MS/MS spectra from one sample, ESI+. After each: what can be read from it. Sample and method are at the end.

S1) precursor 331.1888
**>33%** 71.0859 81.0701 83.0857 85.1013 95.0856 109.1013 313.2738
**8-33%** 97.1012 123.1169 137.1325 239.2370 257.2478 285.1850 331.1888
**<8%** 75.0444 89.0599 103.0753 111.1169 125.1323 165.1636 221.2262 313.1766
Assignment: Tentative composition C18H28NaO4+. This spectrum alone may not be enough to confirm it. (p = 0.66). It comes off at 7.0 min.
Peaks: 331.1888 precursor; 137.1325 C10H17+ (loss of C8H11NaO4); 123.1169 C9H15+; 111.1169 C8H15+; 109.1013 C8H13+; 97.1012 C7H13+; 95.0856 C7H11+; 85.1013 C6H13+; 83.0857 C6H11+; 81.0701 C6H9+; 71.0859 C5H11+

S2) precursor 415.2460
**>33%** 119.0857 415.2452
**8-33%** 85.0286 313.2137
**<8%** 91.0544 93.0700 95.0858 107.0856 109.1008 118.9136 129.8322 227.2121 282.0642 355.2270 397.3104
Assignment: C23H36NaO5+; most likely C23H36O5 as [M+Na]+. No structure assigned. (p = 0.75). It comes off at 7.7 min.
Peaks: 415.2452 precursor; 355.2270 C23H31O3+ (loss of H5NaO2); 313.2137 C19H30NaO2+ (loss of C4H6O3); 119.0857 C9H11+; 95.0858 C7H11+; 85.0286 C4H5O2+

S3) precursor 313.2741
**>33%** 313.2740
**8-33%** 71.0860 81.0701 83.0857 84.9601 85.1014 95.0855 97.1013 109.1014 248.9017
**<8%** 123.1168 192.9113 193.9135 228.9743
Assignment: Probably MG 16:0, C19H38O4, as [M+H-H2O]+. (p = 0.85). It comes off at 7.5 min.
Peaks: 313.2740 precursor; 123.1168 C9H15+ (loss of C10H22O3); 109.1014 C8H13+; 97.1013 C7H13+; 95.0855 C7H11+; 85.1014 C6H13+; 83.0857 C6H11+; 81.0701 C6H9+; 71.0860 C5H11+

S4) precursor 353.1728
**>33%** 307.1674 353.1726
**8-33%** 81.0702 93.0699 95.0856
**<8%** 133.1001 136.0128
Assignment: Tentative composition C20H26NaO4+. (p = 0.81). It comes off at 6.9 min.
Peaks: 353.1726 precursor; 307.1674 C19H24NaO2+ (loss of CH2O2); 95.0856 C7H11+; 93.0699 C7H9+; 81.0702 C6H9+

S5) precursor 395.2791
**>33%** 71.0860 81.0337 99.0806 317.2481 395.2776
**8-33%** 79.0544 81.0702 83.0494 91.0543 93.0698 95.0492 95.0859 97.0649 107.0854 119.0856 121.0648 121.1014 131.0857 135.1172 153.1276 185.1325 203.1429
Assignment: Tentative composition C23H39O5+. Another ion of the same compound would help confirm this. (p = 0.68). It comes off at 8.1 min.
Peaks: 395.2776 precursor; 317.2481 C21H33O2+ (loss of C2H6O3); 203.1429 C14H19O+ (loss of C9H20O4); 185.1325 C14H17+; 153.1276 C10H17O+; 135.1172 C10H15+; 131.0857 C10H11+; 121.0648 C8H9O+; 119.0856 C9H11+; 107.0854 C8H11+; 99.0806 C6H11O+; 97.0649 C6H9O+; 95.0859 C7H11+; 95.0492 C6H7O+; 93.0698 C7H9+; 91.0543 C7H7+; 83.0494 C5H7O+; 81.0702 C6H9+; 81.0337 C5H5O+; 79.0544 C6H7+; 71.0860 C5H11+

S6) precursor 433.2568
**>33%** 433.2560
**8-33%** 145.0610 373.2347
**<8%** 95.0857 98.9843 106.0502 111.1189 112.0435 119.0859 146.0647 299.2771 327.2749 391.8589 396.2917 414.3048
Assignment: Tentative composition C23H38NaO6+. It comes off at 7.1 min.

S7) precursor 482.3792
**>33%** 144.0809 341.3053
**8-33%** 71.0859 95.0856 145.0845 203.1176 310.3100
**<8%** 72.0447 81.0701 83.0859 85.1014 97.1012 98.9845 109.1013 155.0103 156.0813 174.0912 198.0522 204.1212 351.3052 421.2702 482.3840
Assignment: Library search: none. No confident formula. Small ions: 144.0809 C10H10N+, 95.0856 C7H11+, 85.1014 C6H13+, 71.0859 C5H11+. It comes off at 8.1 min.

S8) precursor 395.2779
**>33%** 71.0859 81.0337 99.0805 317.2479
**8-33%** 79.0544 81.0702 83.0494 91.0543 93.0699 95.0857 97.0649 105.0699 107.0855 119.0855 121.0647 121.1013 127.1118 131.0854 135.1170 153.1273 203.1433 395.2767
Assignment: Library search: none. No confident formula. Small ions: 153.1273 C10H17O+, 135.1170 C10H15+, 131.0854 C10H11+, 127.1118 C8H15O+, 121.0647 C8H9O+, 119.0855 C9H11+, 107.0855 C8H11+, 105.0699 C8H9+, 99.0805 C6H11O+, 97.0649 C6H9O+, 95.0857 C7H11+, 93.0699 C7H9+, 91.0543 C7H7+, 83.0494 C5H7O+, 81.0702 C6H9+, 81.0337 C5H5O+, 79.0544 C6H7+, 71.0859 C5H11+. It comes off at 8.1 min.

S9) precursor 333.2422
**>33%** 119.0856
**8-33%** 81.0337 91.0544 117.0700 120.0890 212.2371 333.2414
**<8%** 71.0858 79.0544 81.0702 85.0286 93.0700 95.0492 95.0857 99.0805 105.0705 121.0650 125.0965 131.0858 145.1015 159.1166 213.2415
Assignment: Tentative composition C21H33O3+. (p = 0.79). It comes off at 7.4 min.
Peaks: 333.2414 precursor; 159.1166 C12H15+ (loss of C9H18O3); 145.1015 C11H13+ (loss of C10H20O3); 131.0858 C10H11+; 125.0965 C8H13O+; 121.0650 C8H9O+; 119.0856 C9H11+; 117.0700 C9H9+; 105.0705 C8H9+; 99.0805 C6H11O+; 95.0857 C7H11+; 95.0492 C6H7O+; 93.0700 C7H9+; 91.0544 C7H7+; 85.0286 C4H5O2+; 81.0702 C6H9+; 81.0337 C5H5O+; 79.0544 C6H7+; 71.0858 C5H11+

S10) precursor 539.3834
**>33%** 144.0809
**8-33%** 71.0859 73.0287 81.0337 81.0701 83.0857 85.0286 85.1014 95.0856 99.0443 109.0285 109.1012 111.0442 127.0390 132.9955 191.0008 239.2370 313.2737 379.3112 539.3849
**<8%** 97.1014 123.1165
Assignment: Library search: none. Ranked ion formulas (unconfirmed): C33H51N2O4+ (score 0.12, explains 92%). Small ions: 144.0809 C10H10N+, 127.0390 C6H7O3+, 123.1165 C9H15+, 111.0442 C6H7O2+, 109.1012 C8H13+, 109.0285 C6H5O2+, 99.0443 C5H7O2+, 97.1014 C7H13+, 95.0856 C7H11+, 85.1014 C6H13+, 85.0286 C4H5O2+, 83.0857 C6H11+, 81.0701 C6H9+, 81.0337 C5H5O+, 73.0287 C3H5O2+, 71.0859 C5H11+. It comes off at 7.0 min.

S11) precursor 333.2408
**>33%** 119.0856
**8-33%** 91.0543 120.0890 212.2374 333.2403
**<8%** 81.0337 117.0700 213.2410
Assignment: Tentative composition C19H34NaO3+. Another ion of the same compound would help confirm this. (p = 0.68). It comes off at 7.4 min.
Peaks: 333.2403 precursor; 119.0856 C9H11+; 117.0700 C9H9+; 91.0543 C7H7+

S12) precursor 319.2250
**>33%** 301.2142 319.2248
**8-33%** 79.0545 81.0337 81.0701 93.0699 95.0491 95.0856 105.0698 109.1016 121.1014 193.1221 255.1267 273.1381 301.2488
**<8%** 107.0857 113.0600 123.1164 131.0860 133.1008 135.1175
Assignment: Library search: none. Ranked ion formulas (unconfirmed): C18H32NaO3+ (score 0.36, explains 82%). Neutral losses: H2O to 301.2142. Small ions: 133.1008 C10H13+, 123.1164 C9H15+, 113.0600 C6H9O2+, 109.1016 C8H13+, 107.0857 C8H11+, 105.0698 C8H9+, 95.0856 C7H11+, 95.0491 C6H7O+, 93.0699 C7H9+, 81.0701 C6H9+, 81.0337 C5H5O+, 79.0545 C6H7+. It comes off at 7.4 min.

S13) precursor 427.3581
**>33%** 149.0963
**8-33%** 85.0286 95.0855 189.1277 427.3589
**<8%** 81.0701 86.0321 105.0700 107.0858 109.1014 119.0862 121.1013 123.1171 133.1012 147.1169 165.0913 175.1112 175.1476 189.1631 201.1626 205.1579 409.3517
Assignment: C29H47O2+; most likely C29H46O2 as [M+H]+. No structure assigned. (p = 0.80). It comes off at 7.7 min.
Peaks: 427.3589 precursor; 205.1579 C14H21O+; 189.1631 C14H21+; 189.1277 C13H17O+; 175.1476 C13H19+; 175.1112 C12H15O+; 165.0913 C10H13O2+; 149.0963 C10H13O+; 147.1169 C11H15+; 133.1012 C10H13+; 123.1171 C9H15+; 119.0862 C9H11+; 109.1014 C8H13+; 107.0858 C8H11+; 105.0700 C8H9+; 95.0855 C7H11+; 85.0286 C4H5O2+; 81.0701 C6H9+
Chance of each structure for C29H46O2 [M+H]+: CC(C)=CCCC(C)=CCCC(C)CCCC1(C)CCc2c(C)c(O)c(C)c(C)c2O1: 0.14; CC(=CCCC1(C)CCc2c(C)cc(C)c(C)c2O1)CCC=C(C)CCCC(C)CO (in silico): 0.09; other: 0.77

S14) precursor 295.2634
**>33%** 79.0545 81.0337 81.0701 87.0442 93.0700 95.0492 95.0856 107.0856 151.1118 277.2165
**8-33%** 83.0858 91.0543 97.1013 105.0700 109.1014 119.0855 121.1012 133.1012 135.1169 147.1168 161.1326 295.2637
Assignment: The ion is C19H35O2+. (p = 0.99). It comes off at 8.1 min.
Peaks: 295.2637 precursor; 161.1326 C12H17+ (loss of C7H18O2); 151.1118 C10H15O+ (loss of C9H20O); 147.1168 C11H15+ (loss of C8H20O2); 135.1169 C10H15+ (loss of C9H20O2); 133.1012 C10H13+ (loss of C9H22O2); 119.0855 C9H11+ (loss of C10H24O2); 109.1014 C8H13+ (loss of C11H22O2); 107.0856 C8H11+ (loss of C11H24O2); 105.0700 C8H9+ (loss of C11H26O2); 97.1013 C7H13+ (loss of C12H22O2); 95.0856 C7H11+; 95.0492 C6H7O+; 93.0700 C7H9+; 91.0543 C7H7+; 87.0442 C4H7O2+; 83.0858 C6H11+; 81.0701 C6H9+; 81.0337 C5H5O+; 79.0545 C6H7+

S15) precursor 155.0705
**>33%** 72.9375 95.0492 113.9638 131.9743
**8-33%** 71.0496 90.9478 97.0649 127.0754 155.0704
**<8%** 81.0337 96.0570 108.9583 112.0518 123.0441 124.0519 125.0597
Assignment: The ion is C8H11O3+. Much of the strong signal is not assigned to this ion. It comes off at 8.1 min.

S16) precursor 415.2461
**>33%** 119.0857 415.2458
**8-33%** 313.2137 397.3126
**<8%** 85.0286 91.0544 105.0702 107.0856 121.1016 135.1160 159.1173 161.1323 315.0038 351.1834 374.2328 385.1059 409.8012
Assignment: C23H36NaO5+; most likely C23H36O5 as [M+Na]+. No structure assigned. (p = 0.74). It comes off at 8.0 min.
Peaks: 415.2458 precursor; 313.2137 C19H30NaO2+ (loss of C4H6O3); 119.0857 C9H11+; 107.0856 C8H11+; 91.0544 C7H7+

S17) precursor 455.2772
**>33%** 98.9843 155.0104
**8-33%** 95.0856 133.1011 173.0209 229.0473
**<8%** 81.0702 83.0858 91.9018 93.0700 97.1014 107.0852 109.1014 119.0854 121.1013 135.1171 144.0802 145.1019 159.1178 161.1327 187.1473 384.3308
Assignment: A weak lead: LPG O-15:1, C21H43O8P, [M+H]+. (p = 0.67). It comes off at 7.1 min.
Peaks: 229.0473 C6H14O7P+; 173.0209 C3H10O6P+; 155.0104 C3H8O5P+; 145.1019 C11H13+; 135.1171 C10H15+; 133.1011 C10H13+; 119.0854 C9H11+; 109.1014 C8H13+; 107.0852 C8H11+; 98.9843 H4O4P+; 97.1014 C7H13+; 95.0856 C7H11+; 83.0858 C6H11+; 81.0702 C6H9+

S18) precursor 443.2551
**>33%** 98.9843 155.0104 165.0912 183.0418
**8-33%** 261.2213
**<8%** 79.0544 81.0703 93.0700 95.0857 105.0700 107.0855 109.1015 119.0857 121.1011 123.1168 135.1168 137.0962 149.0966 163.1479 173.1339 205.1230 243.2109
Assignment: Tentative composition C23H40O6P+. Another ion of the same compound would help confirm this. (p = 0.75). It comes off at 7.4 min.
Peaks: 261.2213 C18H29O+ (loss of C5H11O5P); 243.2109 C18H27+; 205.1230 C13H17O2+; 183.0418 C5H12O5P+; 165.0912 C10H13O2+; 155.0104 C3H8O5P+; 149.0966 C10H13O+; 137.0962 C9H13O+; 109.1015 C8H13+; 107.0855 C8H11+; 105.0700 C8H9+; 98.9843 H4O4P+; 95.0857 C7H11+; 93.0700 C7H9+; 81.0703 C6H9+; 79.0544 C6H7+

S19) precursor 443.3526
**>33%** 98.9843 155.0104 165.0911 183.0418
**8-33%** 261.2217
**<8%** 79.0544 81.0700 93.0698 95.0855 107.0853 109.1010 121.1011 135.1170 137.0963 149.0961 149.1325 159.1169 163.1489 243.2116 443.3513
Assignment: The ion is C29H47O3+. Much of the strong signal is not assigned to this ion. It comes off at 7.5 min.

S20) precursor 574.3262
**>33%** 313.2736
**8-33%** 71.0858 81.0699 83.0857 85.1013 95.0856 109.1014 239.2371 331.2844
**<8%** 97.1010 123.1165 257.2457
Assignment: A weak lead: SQMG 16:0, C25H48O11S, [M+NH4]+. (p = 0.59). It comes off at 7.2 min.
Peaks: 331.2844 C19H39O4+; 313.2736 C19H37O3+; 239.2371 C16H31O+; 123.1165 C9H15+; 109.1014 C8H13+; 97.1010 C7H13+; 95.0856 C7H11+; 85.1013 C6H13+; 83.0857 C6H11+; 81.0699 C6H9+; 71.0858 C5H11+

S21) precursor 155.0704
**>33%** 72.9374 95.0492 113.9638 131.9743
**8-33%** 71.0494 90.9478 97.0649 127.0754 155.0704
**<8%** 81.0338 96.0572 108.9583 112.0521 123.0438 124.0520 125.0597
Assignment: The ion is C8H11O3+. Much of the strong signal is not assigned to this ion. It comes off at 7.6 min.

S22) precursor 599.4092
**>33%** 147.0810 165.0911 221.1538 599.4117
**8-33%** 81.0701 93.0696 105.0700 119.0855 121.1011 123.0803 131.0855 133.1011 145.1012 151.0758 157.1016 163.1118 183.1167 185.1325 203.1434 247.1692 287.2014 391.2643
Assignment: Tentative composition C40H55O4+. (p = 0.81). It comes off at 8.1 min.
Peaks: 599.4117 precursor; 391.2643 C27H35O2+; 287.2014 C19H27O2+; 247.1692 C16H23O2+; 221.1538 C14H21O2+; 203.1434 C14H19O+; 185.1325 C14H17+; 183.1167 C14H15+; 165.0911 C10H13O2+; 163.1118 C11H15O+; 157.1016 C12H13+; 151.0758 C9H11O2+; 147.0810 C10H11O+; 145.1012 C11H13+; 133.1011 C10H13+; 131.0855 C10H11+; 123.0803 C8H11O+; 119.0855 C9H11+; 105.0700 C8H9+; 93.0696 C7H9+; 81.0701 C6H9+

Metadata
Listed for the study as a whole: Homo sapiens, Solanum lycopersicum
Acquired on: Q Exactive
Run details: group: mixture percent fecal 1_fecal 2_tomato_serum: 50_0_50_0; method: C18-polar chromatography, positive mode, Q Exactive; extract: 70/30 methanol/water, SPE; material: mixture of extracts
Study: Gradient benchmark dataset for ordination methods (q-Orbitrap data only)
